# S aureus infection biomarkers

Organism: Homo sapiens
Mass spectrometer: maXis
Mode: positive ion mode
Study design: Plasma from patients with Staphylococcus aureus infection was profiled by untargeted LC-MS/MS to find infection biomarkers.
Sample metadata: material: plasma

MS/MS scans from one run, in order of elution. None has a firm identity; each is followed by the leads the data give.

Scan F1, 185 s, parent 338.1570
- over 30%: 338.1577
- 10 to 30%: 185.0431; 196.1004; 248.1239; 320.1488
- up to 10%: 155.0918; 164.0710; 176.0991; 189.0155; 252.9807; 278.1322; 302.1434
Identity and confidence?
The ion is C15H25NNaO6+. This scan alone may not settle the call.

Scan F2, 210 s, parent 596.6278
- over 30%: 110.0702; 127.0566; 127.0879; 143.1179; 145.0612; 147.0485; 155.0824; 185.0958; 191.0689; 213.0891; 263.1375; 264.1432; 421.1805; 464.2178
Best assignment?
Fragments with one fitting formula: 143.1179 C7H15N2O+, 110.0702 C5H8N3+. Formula: undetermined. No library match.

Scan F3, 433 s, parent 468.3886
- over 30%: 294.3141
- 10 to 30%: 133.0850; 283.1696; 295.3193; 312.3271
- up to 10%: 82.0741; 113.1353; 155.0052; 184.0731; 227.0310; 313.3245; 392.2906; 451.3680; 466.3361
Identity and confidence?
Best ion formula, uncertain: C24H54NO7+.

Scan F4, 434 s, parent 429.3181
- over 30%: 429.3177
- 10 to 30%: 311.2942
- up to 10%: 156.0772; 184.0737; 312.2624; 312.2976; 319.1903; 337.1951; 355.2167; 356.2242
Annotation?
Formula candidates: C24H45O6+ 0.09. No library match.
